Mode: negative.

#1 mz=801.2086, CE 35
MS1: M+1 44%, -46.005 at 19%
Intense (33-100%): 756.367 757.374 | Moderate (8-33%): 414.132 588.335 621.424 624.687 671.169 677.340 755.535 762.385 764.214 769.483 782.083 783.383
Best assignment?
Best ion formula, uncertain: C34H41O22-. Much of the strong signal is not assigned to this ion. RT = 2415 s

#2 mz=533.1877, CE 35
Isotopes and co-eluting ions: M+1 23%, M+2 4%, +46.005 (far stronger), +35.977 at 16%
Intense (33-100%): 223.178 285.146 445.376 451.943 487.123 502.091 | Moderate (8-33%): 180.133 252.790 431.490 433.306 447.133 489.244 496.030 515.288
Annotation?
Best ion formula, uncertain: C23H33O14-. Another ion of the same compound would help confirm this. Much of the strong signal is not assigned to this ion. RT = 2476 s

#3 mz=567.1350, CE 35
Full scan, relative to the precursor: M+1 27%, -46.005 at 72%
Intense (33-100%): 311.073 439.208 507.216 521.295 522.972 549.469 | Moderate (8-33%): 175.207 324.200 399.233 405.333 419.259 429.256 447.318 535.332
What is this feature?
Best ion formula, uncertain: C25H27O15-. Much of the strong signal is not assigned to this ion. RT = 2522 s

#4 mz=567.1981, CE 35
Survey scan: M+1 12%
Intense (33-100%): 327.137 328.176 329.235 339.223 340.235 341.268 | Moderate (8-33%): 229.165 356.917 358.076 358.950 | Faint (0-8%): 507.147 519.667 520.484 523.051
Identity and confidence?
Best ion formula, uncertain: C27H33O13-. The selected precursor is its M+2 isotope peak. RT = 2567 s

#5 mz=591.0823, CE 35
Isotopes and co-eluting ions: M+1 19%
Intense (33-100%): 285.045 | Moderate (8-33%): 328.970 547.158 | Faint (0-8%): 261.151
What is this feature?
Candidate ion formulas, none certain: C16H24N4O18P- (75% of fragment height). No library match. RT = 2676 s

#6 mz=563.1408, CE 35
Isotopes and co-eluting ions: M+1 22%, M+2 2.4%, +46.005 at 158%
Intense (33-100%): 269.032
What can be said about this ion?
Best ion formula, uncertain: C26H27O14-. A better scan would help confirm this. RT = 2705 s

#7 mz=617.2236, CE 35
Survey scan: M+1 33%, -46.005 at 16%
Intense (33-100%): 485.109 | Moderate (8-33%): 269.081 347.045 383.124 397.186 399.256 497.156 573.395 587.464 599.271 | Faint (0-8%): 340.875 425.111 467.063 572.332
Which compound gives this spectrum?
Best ion formula, uncertain: C31H37O13-. RT = 2828 s.
Assigned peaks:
397.186 = C20H29O8-
485.109 = C24H21O11-

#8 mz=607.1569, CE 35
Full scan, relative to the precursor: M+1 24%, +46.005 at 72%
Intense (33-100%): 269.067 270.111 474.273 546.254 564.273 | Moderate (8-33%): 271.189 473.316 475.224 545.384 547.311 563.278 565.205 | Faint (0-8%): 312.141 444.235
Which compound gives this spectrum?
Best ion formula, uncertain: C28H29O15-. The selected precursor is its M+2 isotope peak. RT = 2877 s

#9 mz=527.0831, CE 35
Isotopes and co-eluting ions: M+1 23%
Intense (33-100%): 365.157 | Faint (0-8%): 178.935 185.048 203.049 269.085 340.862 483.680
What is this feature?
Candidate ion formulas, none certain: C17H25N2O13P2- (69% of fragment height). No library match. RT = 2901 s

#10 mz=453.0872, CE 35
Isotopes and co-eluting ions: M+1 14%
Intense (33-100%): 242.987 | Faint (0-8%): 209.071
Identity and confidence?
Likely inorganic or metal-containing ion. RT = 2923 s

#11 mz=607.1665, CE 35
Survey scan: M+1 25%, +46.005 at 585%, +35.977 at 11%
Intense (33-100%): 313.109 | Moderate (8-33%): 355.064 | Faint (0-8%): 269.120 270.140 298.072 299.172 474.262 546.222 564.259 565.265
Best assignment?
Best ion formula, uncertain: C28H31O15-. RT = 2996 s.
Assigned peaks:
313.109 = C18H17O5-

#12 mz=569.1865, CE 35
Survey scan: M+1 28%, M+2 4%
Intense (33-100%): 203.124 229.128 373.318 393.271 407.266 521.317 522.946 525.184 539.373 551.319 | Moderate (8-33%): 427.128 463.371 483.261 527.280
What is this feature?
Best ion formula, uncertain: C26H33O14-. Much of the strong signal is not assigned to this ion. RT = 3033 s

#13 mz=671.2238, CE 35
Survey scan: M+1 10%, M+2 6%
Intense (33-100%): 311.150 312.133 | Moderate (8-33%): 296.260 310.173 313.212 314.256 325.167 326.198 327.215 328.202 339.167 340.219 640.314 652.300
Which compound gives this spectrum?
Candidate ion formulas, none certain: C36H35N2O11- (70% of fragment height). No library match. RT = 3074 s

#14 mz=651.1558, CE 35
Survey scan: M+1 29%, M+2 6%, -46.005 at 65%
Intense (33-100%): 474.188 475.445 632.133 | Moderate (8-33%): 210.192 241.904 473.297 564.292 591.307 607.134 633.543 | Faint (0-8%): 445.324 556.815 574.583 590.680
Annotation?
Best ion formula, uncertain: C29H31O17-. Much of the strong signal is not assigned to this ion. RT = 3103 s

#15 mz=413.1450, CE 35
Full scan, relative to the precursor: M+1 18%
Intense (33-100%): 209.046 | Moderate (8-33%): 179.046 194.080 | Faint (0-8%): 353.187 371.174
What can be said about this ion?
Best ion formula, uncertain: C19H25O10-. RT = 3137 s.
Assigned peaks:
209.046 = C10H9O5-

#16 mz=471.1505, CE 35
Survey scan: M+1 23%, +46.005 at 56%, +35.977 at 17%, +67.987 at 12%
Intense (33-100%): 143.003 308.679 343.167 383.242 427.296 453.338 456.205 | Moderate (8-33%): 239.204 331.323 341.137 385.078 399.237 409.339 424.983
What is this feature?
Best ion formula, uncertain: C21H27O12-. Much of the strong signal is not assigned to this ion. RT = 3176 s

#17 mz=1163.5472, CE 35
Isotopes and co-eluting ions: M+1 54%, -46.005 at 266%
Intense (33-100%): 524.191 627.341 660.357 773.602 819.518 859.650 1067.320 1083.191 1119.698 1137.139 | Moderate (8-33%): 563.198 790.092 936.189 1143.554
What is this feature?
Best ion formula, uncertain: C55H87O26-. Another ion of the same compound would help confirm this. Much of the strong signal is not assigned to this ion. RT = 3248 s

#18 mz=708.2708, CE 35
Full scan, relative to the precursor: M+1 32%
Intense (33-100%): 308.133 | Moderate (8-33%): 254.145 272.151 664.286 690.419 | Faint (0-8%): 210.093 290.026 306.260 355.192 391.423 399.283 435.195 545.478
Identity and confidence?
Candidate ion formulas, none certain: C34H48NO11P2- (75% of fragment height); C41H43NO8P- (71% of fragment height). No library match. RT = 3336 s

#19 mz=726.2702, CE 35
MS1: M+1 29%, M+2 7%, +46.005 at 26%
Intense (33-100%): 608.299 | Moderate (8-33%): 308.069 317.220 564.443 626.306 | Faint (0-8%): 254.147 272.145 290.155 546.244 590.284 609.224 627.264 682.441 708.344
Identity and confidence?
Candidate ion formulas, none certain: C36H44N3O11S- (78% of fragment height). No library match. RT = 3435 s

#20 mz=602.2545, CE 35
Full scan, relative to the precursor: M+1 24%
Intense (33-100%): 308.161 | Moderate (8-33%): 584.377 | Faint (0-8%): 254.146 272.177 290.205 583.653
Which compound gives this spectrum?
Candidate ion formulas, none certain: C30H40N3O8S- (67% of fragment height). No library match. RT = 3502 s

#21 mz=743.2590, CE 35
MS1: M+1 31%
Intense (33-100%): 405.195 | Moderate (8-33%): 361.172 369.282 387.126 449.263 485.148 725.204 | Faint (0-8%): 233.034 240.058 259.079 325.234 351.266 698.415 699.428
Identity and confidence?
No formula scored well. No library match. RT = 3506 s

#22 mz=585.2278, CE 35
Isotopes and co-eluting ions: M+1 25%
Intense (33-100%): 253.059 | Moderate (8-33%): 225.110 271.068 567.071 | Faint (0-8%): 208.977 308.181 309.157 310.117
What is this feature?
Candidate ion formulas, none certain: C30H37N2O8S- (75% of fragment height). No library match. RT = 3573 s

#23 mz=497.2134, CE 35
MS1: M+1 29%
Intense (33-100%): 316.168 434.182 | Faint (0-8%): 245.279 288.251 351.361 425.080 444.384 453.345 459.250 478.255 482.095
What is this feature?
Candidate ion formulas, none certain: C23H33N2O10- (42% of fragment height). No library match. RT = 3617 s

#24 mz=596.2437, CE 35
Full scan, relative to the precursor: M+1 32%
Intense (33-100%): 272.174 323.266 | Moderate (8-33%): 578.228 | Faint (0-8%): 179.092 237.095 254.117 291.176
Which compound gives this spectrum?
Candidate ion formulas, none certain: C31H38N3O7S- (66% of fragment height). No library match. RT = 3626 s

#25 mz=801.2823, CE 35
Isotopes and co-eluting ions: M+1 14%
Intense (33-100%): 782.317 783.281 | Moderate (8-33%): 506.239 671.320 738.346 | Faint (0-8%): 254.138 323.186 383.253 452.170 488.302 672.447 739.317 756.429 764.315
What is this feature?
Best ion formula, uncertain: C36H49O20-. Much of the strong signal is not assigned to this ion. RT = 3656 s

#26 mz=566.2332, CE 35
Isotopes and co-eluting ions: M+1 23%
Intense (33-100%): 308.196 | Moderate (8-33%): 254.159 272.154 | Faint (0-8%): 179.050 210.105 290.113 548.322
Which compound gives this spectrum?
Candidate ion formulas, none certain: C30H36N3O6S- (92% of fragment height). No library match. RT = 3757 s

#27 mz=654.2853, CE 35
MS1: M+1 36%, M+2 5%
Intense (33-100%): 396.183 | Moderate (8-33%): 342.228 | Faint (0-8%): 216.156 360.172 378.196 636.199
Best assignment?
Candidate ion formulas, none certain: C34H44N3O8S- (90% of fragment height). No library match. RT = 3765 s

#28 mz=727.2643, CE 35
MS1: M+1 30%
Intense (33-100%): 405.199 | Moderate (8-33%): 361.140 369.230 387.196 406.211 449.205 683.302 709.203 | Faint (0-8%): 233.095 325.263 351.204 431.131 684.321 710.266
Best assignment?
Candidate ion formulas, none certain: C24H48N4O19P- (80% of fragment height). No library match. RT = 3814 s

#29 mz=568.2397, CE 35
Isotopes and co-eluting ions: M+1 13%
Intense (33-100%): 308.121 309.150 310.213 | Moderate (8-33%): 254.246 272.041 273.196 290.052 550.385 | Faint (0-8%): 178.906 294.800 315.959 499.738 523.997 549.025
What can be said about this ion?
Candidate ion formulas, none certain: C19H42N3O14S- (57% of fragment height). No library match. RT = 3828 s

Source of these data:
Listed for the study as a whole: Petroselinum crispum, blank sample
Acquired on: LTQ-FT (Thermo Fisher Scientific)
Run details: tissue: root; organism: Petroselinum crispum; treatment: cultivation shelf grown, 34S labeled
Study: LC-MS analysis of parsley
